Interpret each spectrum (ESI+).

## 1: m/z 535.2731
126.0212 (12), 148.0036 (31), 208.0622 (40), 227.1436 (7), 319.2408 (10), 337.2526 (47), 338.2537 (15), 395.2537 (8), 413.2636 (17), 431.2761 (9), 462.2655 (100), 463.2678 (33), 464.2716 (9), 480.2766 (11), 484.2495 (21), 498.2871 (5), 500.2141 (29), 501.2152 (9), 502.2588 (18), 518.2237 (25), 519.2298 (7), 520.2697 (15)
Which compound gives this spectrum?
Ion formula probably C27H44NaO7S+. Another ion of the same compound would help confirm this. tR 4.2 min.

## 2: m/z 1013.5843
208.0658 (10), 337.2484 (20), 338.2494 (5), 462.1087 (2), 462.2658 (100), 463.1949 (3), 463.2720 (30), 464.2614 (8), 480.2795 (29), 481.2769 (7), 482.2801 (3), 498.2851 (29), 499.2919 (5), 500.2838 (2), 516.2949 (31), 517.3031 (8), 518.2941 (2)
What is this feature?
Ion formula probably C52H89N2O13S2+. Another ion of the same compound would help confirm this. Confidence 0.63. tR 4.2 min.

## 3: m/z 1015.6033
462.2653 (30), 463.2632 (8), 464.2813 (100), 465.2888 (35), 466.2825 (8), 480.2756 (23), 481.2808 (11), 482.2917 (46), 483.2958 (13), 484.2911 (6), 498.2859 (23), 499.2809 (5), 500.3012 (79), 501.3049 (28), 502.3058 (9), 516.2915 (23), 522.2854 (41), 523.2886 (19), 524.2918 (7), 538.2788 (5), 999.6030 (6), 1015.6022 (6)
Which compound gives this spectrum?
Ion formula probably C54H88NaO16+. Another ion of the same compound would help confirm this. tR 4.7 min.

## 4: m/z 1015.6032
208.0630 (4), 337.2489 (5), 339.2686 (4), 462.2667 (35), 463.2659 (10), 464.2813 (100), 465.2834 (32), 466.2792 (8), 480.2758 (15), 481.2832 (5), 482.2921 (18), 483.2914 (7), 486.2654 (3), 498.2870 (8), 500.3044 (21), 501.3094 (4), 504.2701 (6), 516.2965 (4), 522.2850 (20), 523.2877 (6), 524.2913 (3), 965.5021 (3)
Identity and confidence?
Ion formula probably C54H88NaO16+. Another ion of the same compound would help confirm this. tR 4.8 min.

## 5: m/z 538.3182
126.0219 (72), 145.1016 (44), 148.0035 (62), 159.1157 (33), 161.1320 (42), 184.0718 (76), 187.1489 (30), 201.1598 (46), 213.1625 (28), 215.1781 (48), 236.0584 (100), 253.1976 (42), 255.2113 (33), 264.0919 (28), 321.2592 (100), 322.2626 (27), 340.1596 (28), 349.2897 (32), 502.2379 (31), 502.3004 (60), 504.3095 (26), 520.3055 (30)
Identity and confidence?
Mass differences fit H2O to 520.3055, 2 H2O to 502.3004. Tentative formulas, best first: C29H48NO6S+, score 0.55. If C29H48NO6S+: fragments: 520.3055 C29H46NO5S+, 502.3004 C29H44NO4S+, 340.1596 C17H26NO4S+, 253.1976 C16H29S+, 236.0584 C8H14NO5S+, 215.1781 C16H23+, 213.1625 C16H21+, 161.1320 C12H17+, 159.1157 C12H15+, 145.1016 C11H13+, 126.0219 C2H8NO3S+. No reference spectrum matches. tR 5.0 min.

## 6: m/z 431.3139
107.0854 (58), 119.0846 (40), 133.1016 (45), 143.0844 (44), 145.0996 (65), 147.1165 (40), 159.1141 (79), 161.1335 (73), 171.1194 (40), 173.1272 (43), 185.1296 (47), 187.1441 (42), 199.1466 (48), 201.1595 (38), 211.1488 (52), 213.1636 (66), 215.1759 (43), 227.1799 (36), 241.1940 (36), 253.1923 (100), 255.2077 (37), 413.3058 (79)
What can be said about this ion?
[M+H-2H2O]+ of C27H46O6; probably CC(CCCC(CO)C(=O)O)C1CCC2C3C(O)CC4CC(O)CCC4(C)C3CC(O)C12C or a near isomer. Likely class: Steroids and steroid derivatives. Confidence 0.77. tR 5.1 min.
Peak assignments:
- 107.0854 C8H11+
- 119.0846 C9H11+
- 133.1016 C10H13+
- 143.0844 C11H11+
- 145.0996 C11H13+
- 147.1165 C11H15+
- 161.1335 C12H17+
- 185.1296 C14H17+
- 199.1466 C15H19+
- 211.1488 C16H19+
- 213.1636 C16H21+
- 227.1799 C17H23+
- 241.1940 C18H25+
- 253.1923 C19H25+
- 255.2077 C19H27+
- 413.3058 C27H41O3+

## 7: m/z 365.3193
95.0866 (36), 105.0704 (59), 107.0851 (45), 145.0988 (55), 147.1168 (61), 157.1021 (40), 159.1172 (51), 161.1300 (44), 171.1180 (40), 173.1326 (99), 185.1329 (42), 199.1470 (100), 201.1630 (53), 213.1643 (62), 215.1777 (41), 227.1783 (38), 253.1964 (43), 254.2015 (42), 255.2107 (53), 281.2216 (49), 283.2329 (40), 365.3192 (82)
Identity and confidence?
Ion formula probably C27H41+. Confidence 0.79. tR 5.4 min.
Peak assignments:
- 95.0866 C7H11+
- 105.0704 C8H9+
- 107.0851 C8H11+
- 145.0988 C11H13+
- 147.1168 C11H15+
- 157.1021 C12H13+
- 159.1172 C12H15+
- 161.1300 C12H17+
- 171.1180 C13H15+
- 173.1326 C13H17+
- 185.1329 C14H17+
- 199.1470 C15H19+
- 201.1630 C15H21+
- 213.1643 C16H21+
- 215.1777 C16H23+
- 227.1783 C17H23+
- 253.1964 C19H25+
- 255.2107 C19H27+
- 365.3192 precursor

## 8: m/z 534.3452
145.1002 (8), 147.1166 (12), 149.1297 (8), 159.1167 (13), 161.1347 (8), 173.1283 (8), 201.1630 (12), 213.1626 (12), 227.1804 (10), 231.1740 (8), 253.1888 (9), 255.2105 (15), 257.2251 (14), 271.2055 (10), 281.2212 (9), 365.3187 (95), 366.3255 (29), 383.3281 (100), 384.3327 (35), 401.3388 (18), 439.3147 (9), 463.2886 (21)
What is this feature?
Ion formula probably C27H52NO7S+. Confidence 0.69. tR 5.4 min.
Peak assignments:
- 145.1002 C11H13+
- 147.1166 C11H15+
- 159.1167 C12H15+
- 161.1347 C9H21S+
- 201.1630 C15H21+
- 213.1626 C16H21+
- 257.2251 C19H29+
- 365.3187 C24H45S+
- 383.3281 C24H47OS+
- 401.3388 C24H49O2S+
- 463.2886 C27H43O4S+

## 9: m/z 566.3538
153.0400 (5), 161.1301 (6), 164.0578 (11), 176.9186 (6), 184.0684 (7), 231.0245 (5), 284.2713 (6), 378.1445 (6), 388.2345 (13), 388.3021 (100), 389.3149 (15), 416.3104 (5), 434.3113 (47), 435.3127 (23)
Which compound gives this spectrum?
Ion formula probably C29H53NNaO6S+. Another ion of the same compound would help confirm this. Confidence 0.54. tR 6.2 min.
Peak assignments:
- 153.0400 C4H9O6+
- 434.3113 C26H44NO2S+

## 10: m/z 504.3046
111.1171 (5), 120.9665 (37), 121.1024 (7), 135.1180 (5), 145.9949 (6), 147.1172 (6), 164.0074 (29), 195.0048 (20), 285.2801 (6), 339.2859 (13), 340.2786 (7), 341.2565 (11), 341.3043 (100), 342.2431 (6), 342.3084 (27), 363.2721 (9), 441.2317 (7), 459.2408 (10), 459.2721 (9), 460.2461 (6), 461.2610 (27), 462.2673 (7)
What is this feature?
Likely the lipid LPE 18:0 (C23H48NO7P, [M+Na]+). Confidence 0.71. tR 6.3 min.
Peak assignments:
- 111.1171 C8H15+
- 120.9665 C2H2O4P+
- 121.1024 C9H13+
- 135.1180 C10H15+
- 147.1172 C11H15+
- 164.0074 C2H8NNaO4P+
- 285.2801 C18H37O2+
- 341.3043 C21H41O3+
- 342.2431 C22H32NO2+
- 459.2408 C21H41NaO7P+
- 460.2461 C20H40NNaO7P+
- 461.2610 C21H43NaO7P+

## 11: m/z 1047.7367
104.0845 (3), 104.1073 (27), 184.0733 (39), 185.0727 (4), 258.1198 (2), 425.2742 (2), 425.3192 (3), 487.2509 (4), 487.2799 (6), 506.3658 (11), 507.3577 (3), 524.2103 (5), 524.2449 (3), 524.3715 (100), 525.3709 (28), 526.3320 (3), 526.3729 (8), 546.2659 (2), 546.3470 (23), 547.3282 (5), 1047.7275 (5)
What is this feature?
Ion formula C52H109N2O14P2+; adduct and structure open. Some main peaks are unassigned, so the spectrum may be mixed. tR 6.5 min.

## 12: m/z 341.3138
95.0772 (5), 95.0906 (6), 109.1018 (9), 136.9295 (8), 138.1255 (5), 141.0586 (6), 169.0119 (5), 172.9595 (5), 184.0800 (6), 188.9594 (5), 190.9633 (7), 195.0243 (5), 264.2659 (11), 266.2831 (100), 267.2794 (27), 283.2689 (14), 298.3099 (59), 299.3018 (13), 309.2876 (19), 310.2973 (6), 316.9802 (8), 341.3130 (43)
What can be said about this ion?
Mass differences fit CH4O to 309.2876, C2H2O to 299.3018, HNCO to 298.3099, C2H5NO2 to 266.2831. By mass alone: 109.1018 C8H13+. Tentative formulas, best first: C20H41N2O2+, score 0.40. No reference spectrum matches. tR 6.6 min.

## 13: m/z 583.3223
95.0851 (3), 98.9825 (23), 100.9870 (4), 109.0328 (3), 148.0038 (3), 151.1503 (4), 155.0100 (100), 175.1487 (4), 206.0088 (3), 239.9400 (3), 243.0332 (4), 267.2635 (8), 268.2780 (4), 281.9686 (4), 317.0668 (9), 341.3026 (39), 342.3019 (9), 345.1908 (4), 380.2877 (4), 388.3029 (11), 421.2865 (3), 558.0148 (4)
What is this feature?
Likely the lipid LPI 18:0 (C27H53O12P, [M+H-H2O]+). Confidence 0.75. tR 6.7 min.
Peak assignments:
- 98.9825 H4O4P+
- 155.0100 C3H8O5P+
- 341.3026 C21H41O3+

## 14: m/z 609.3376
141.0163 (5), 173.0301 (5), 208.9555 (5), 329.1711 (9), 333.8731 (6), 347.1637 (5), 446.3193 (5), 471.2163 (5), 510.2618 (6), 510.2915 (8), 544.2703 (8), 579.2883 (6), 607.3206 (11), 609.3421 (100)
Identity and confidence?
C34H50NaO8+; most likely C34H50O8 as [M+Na]+. No structure assigned. A better scan would help confirm this. Confidence 0.75. tR 7.1 min.
Peak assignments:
- 173.0301 C3H9O8+
- 579.2883 C32H44NaO8+
- 609.3421 precursor

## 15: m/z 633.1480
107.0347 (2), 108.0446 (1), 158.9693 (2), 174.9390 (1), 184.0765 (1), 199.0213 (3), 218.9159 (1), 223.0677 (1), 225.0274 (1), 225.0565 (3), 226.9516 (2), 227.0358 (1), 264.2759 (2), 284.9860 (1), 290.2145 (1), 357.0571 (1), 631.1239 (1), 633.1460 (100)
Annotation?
Reads as siloxane background ion. A better scan would help confirm this. Confidence 0.93. tR 8.2 min.

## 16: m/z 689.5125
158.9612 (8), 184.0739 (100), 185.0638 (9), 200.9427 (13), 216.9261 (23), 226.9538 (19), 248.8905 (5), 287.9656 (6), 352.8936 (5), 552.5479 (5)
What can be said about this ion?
Ion formula probably C37H74N2O7P+. A better scan would help confirm this. Confidence 0.66. tR 8.4 min.

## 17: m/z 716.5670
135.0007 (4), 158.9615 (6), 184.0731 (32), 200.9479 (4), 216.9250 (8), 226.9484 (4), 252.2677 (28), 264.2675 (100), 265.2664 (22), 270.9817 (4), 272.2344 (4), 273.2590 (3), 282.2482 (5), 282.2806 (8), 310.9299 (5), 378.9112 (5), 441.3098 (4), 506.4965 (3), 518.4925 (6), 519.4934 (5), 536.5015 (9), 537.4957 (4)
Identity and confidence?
No confident formula. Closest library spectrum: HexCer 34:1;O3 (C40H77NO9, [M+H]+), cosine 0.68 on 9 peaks; too weak to name it. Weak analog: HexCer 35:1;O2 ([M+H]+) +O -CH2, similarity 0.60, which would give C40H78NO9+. tR 8.6 min.

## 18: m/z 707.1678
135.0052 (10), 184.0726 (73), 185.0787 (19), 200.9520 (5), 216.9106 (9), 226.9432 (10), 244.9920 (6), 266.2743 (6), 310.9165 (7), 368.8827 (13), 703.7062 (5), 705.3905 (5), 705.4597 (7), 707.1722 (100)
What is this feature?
Reads as siloxane background ion. A better scan would help confirm this. Confidence 0.92. tR 8.7 min.

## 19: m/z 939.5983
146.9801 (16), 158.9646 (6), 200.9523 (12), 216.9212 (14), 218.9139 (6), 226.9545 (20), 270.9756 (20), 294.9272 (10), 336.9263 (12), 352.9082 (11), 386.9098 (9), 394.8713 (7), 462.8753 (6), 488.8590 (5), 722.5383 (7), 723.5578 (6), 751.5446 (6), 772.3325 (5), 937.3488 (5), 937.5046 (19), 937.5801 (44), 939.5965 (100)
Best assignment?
Ion formula probably C51H88O13P+. A better scan would help confirm this. tR 8.7 min.

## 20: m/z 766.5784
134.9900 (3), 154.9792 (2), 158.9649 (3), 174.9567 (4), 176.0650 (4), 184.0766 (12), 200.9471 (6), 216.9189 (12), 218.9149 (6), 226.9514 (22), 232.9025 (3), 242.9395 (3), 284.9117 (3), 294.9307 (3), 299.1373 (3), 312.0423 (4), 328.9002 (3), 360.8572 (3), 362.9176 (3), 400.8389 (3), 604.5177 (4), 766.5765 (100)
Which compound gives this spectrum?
Ion formula probably C44H81NO7P+. A better scan would help confirm this. tR 9.0 min.

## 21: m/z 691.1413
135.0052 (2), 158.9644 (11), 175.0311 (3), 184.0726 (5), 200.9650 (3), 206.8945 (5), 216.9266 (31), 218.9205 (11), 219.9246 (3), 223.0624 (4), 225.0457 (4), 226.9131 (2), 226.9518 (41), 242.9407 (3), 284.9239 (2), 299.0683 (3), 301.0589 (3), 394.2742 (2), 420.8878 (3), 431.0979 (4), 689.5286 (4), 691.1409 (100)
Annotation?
Reads as inorganic or metal-containing ion. A better scan would help confirm this. Confidence 0.74. tR 9.2 min.

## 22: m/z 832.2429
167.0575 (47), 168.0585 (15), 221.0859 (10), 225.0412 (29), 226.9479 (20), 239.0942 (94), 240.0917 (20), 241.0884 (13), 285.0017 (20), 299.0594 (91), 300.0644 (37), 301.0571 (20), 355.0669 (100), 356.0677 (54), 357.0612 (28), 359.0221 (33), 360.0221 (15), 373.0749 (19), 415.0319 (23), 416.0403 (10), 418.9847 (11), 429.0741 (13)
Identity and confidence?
Reads as siloxane background ion. Confidence 0.95. tR 9.3 min.

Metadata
Source given for the study: animalia
Instrument: maXis
Preparation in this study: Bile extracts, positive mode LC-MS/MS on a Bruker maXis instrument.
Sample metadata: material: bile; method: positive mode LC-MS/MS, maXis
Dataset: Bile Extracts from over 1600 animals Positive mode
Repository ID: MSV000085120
